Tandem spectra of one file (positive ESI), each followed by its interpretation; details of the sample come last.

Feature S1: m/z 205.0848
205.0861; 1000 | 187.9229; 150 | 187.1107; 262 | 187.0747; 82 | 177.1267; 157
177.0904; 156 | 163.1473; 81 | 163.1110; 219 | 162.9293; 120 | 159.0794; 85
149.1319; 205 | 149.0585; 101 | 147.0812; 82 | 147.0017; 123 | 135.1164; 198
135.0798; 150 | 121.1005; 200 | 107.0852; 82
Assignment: Tentative composition C12H13O3+. Retention time: 2227 s.

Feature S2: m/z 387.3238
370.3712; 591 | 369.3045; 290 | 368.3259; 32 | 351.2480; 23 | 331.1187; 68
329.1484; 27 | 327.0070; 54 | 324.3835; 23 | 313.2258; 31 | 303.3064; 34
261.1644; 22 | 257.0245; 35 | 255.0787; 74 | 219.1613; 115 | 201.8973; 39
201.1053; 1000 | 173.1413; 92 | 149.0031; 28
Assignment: Tentative composition C24H44NaO2+. Another ion of the same compound would help confirm this. Much of the strong signal is not assigned to this ion. Retention time: 2234 s.

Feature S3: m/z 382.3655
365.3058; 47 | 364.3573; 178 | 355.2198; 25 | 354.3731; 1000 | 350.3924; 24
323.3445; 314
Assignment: Likely formula C24H47NO2 ([M+H]+, ion C24H48NO2+). A better scan would help confirm this. (p = 0.81). Retention time: 2236 s.
Peak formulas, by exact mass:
- 354.3731 C23H48NO+ loss of CO
- 364.3573 C24H46NO+ loss of H2O

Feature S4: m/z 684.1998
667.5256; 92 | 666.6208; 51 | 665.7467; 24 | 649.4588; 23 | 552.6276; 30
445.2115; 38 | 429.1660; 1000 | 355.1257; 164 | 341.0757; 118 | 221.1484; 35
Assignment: Likely siloxane background ion. A better scan would help confirm this. (p = 0.93). Retention time: 2237 s.

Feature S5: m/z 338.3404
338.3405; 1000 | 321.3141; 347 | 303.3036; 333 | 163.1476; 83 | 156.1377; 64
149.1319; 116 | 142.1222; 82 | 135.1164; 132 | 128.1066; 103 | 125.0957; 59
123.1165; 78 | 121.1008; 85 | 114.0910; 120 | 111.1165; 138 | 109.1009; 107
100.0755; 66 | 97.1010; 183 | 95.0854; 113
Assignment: Tentatively the lipid FA 22:1 amide (C22H43NO, [M+H]+). (p = 0.60). Retention time: 2238 s.
Peak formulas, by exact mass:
- 95.0854 C7H11+
- 97.1010 C7H13+
- 100.0755 C5H10NO+
- 109.1009 C8H13+
- 111.1165 C8H15+
- 114.0910 C6H12NO+
- 121.1008 C9H13+
- 123.1165 C9H15+
- 125.0957 C8H13O+
- 128.1066 C7H14NO+
- 135.1164 C10H15+
- 142.1222 C8H16NO+
- 149.1319 C11H17+
- 156.1377 C9H18NO+
- 163.1476 C12H19+
- 303.3036 C22H39+ loss of H2O + NH3
- 321.3141 C22H41O+ loss of NH3
- 338.3405 precursor

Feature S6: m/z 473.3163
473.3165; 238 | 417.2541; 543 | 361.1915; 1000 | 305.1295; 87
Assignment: Likely formula C29H45O3P ([M+H]+, ion C29H46O3P+). Class: Benzene and substituted derivatives. (p = 0.70). Retention time: 2255 s.
Possible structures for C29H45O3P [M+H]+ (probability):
- 0.30 CC(C)(C)c1ccc(OP(C)(=O)Oc2ccc(C(C)(C)C)cc2C(C)(C)C)c(C(C)(C)C)c1
- 0.11 bis(2,4-ditert-butylphenyl) methyl phosphite, COP(Oc1ccc(C(C)(C)C)cc1C(C)(C)C)Oc1ccc(C(C)(C)C)cc1C(C)(C)C
- 0.04 Cc1cc(C(C)(C)C)c(OP(O)Oc2ccc(C(C)(C)C)cc2C(C)(C)C)c(C(C)(C)C)c1
- 0.03 Cc1cc(C(C)(C)C)cc(C(C)(C)C)c1OP(O)Oc1ccc(C(C)(C)C)cc1C(C)(C)C
- 0.52 none of these
Peak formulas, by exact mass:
- 305.1295 C17H22O3P+
- 361.1915 C21H30O3P+
- 417.2541 C25H38O3P+ loss of C4H8
- 473.3165 precursor

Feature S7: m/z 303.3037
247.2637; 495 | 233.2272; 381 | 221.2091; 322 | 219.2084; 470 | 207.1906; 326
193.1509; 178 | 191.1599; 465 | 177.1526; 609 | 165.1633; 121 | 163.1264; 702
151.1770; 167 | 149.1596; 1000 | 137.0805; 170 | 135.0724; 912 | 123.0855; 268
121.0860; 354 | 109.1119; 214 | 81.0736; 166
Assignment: Composition C22H39+; not identified further. A better scan would help confirm this. Much of the strong signal is not assigned to this ion. Retention time: 2261 s.

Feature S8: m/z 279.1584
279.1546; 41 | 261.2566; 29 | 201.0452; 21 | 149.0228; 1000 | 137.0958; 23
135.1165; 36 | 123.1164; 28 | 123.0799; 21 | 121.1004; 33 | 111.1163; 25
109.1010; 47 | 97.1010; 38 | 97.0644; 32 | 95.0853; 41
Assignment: Likely formula C16H22O4 ([M+H]+, ion C16H23O4+). Class: Benzene and substituted derivatives. (p = 0.96). Retention time: 2266 s.
Possible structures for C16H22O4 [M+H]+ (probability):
- 0.30 Dibutyl phthalate, CCCCOC(=O)c1ccccc1C(=O)OCCCC
- 0.07 Diisobutyl phthalate, CC(C)COC(=O)c1ccccc1C(=O)OCC(C)C
- 0.05 MEHP, CCCCC(CC)COC(=O)c1ccccc1C(=O)O
- 0.58 none of these
Peak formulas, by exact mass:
- 95.0853 C7H11+
- 109.1010 C8H13+
- 149.0228 C8H5O3+

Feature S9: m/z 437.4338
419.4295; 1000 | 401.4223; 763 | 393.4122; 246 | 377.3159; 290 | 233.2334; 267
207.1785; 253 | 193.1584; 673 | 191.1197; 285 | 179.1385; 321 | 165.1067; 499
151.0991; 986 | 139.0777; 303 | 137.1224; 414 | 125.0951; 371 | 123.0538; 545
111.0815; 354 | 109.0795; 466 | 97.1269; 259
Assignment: Composition C29H57O2+; not identified further. A better scan would help confirm this. Much of the strong signal is not assigned to this ion. Retention time: 2268 s.

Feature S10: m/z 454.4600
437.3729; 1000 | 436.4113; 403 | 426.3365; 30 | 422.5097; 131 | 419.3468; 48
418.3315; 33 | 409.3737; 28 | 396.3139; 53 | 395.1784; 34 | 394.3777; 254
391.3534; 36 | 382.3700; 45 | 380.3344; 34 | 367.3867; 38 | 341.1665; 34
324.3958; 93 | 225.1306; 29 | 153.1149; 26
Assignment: Tentative composition C29H60NO2+. A better scan would help confirm this. Much of the strong signal is not assigned to this ion. Retention time: 2280 s.

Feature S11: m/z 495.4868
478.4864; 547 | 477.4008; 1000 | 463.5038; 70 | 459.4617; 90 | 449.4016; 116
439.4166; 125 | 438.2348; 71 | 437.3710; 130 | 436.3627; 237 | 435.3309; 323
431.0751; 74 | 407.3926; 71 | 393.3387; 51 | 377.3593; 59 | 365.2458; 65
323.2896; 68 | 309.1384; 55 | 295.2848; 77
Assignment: Composition C31H63N2O2+; not identified further. A better scan would help confirm this. Much of the strong signal is not assigned to this ion. Retention time: 2282 s.

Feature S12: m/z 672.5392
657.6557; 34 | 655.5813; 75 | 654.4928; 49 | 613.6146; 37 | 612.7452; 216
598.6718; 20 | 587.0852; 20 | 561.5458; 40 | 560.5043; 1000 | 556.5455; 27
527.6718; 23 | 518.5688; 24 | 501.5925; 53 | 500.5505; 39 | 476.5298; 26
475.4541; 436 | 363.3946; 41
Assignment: Likely inorganic or metal-containing ion. A better scan would help confirm this. (p = 0.72). Retention time: 2283 s.

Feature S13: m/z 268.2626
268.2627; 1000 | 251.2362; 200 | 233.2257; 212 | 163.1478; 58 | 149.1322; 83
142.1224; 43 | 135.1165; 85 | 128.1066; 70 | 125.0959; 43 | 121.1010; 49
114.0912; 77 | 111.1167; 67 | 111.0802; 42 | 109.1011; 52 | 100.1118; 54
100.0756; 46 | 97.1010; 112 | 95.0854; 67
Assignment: Tentatively the lipid FA 17:1 amide (C17H33NO, [M+H]+). (p = 0.61). Retention time: 2283 s.
Peak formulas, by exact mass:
- 95.0854 C7H11+
- 97.1010 C7H13+
- 100.0756 C5H10NO+
- 100.1118 C6H14N+
- 109.1011 C8H13+
- 111.0802 C7H11O+
- 111.1167 C8H15+
- 114.0912 C6H12NO+
- 121.1010 C9H13+
- 125.0959 C8H13O+
- 128.1066 C7H14NO+
- 135.1165 C10H15+
- 142.1224 C8H16NO+
- 233.2257 C17H29+ loss of H2O + NH3
- 251.2362 C17H31O+ loss of NH3
- 268.2627 precursor

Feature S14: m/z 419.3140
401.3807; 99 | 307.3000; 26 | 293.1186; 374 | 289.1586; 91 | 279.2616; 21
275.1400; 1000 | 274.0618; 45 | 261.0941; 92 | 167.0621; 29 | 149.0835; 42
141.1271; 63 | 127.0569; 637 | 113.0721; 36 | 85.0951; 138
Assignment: Composition C26H43O4+; not identified further. A better scan would help confirm this. Much of the strong signal is not assigned to this ion. Retention time: 2287 s.

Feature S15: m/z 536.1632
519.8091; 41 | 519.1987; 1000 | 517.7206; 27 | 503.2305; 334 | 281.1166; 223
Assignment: Likely siloxane background ion. A better scan would help confirm this. (p = 0.93). Retention time: 2290 s.

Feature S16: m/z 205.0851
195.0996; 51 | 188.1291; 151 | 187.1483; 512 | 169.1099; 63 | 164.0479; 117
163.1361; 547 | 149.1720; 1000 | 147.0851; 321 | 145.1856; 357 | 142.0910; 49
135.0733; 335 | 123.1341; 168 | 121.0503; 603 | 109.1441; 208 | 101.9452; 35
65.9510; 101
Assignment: Composition C12H13O3+; not identified further. A better scan would help confirm this. Much of the strong signal is not assigned to this ion. Retention time: 2292 s.

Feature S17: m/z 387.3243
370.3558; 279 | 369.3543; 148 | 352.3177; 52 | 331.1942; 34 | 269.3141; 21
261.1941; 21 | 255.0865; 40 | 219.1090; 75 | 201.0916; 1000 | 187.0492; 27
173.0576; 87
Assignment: Tentative composition C24H44NaO2+. Another ion of the same compound would help confirm this. Retention time: 2297 s.

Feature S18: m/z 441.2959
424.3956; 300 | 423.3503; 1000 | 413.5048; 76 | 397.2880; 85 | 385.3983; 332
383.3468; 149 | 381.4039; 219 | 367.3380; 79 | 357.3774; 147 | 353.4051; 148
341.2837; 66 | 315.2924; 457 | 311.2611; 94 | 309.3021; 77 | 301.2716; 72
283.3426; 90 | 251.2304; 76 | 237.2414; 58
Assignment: Tentative composition C26H42NaO4+. A better scan would help confirm this. Retention time: 2301 s.

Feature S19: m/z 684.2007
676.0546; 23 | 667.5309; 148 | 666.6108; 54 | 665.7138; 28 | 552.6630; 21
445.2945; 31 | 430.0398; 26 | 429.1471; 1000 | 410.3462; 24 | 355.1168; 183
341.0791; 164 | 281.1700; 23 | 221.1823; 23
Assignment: Likely siloxane background ion. A better scan would help confirm this. (p = 0.93). Retention time: 2302 s.

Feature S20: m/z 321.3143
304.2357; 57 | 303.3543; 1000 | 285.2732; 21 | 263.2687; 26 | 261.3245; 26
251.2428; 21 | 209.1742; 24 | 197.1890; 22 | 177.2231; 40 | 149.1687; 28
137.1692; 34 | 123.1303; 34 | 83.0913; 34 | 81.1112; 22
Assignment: Composition C22H41O+; not identified further. A better scan would help confirm this. Much of the strong signal is not assigned to this ion. Retention time: 2316 s.

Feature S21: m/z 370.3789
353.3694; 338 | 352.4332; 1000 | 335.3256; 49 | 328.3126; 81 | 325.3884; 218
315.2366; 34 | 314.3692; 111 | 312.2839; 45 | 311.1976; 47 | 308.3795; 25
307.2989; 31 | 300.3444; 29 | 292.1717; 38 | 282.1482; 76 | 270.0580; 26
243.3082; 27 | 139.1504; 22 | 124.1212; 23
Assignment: Tentative composition C22H48N3O+. A better scan would help confirm this. Much of the strong signal is not assigned to this ion. Retention time: 2321 s.

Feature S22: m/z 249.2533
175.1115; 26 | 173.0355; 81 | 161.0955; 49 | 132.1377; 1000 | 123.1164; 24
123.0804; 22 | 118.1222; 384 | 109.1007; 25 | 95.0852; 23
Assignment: Low-mass fragments fit 132.1377 C7H18NO+, 118.1222 C6H16NO+. No confident formula. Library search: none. Retention time: 2327 s.

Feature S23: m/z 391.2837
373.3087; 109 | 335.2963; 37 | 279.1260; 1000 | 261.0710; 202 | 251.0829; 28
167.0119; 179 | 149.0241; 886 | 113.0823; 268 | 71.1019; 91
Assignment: Likely formula C24H38O4 ([M+H]+, ion C24H39O4+). Retention time: 2330 s.

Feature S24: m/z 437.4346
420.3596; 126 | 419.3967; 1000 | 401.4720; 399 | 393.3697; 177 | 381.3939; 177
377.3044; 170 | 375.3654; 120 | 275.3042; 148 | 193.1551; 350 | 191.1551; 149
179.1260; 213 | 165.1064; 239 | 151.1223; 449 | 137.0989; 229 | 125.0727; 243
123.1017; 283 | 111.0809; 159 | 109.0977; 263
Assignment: Composition C29H57O2+; not identified further. A better scan would help confirm this. Much of the strong signal is not assigned to this ion. Retention time: 2332 s.

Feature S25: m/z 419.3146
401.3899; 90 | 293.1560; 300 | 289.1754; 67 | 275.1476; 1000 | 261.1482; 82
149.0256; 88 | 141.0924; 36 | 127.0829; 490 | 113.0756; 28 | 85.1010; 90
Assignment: Composition C26H43O4+; not identified further. A better scan would help confirm this. Much of the strong signal is not assigned to this ion. Retention time: 2355 s.

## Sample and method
Organism or sample type: Homo sapiens
Instrument: LTQ Orbitrap Velos
Preparation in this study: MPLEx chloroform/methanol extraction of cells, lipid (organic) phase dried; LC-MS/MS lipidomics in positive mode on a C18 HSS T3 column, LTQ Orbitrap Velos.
Method: lipidomics LC-MS/MS, HSST3 column, positive mode
Material: primary lung fibroblasts
Treatment: icMERS-CoV infection
Time: 12 h
Study: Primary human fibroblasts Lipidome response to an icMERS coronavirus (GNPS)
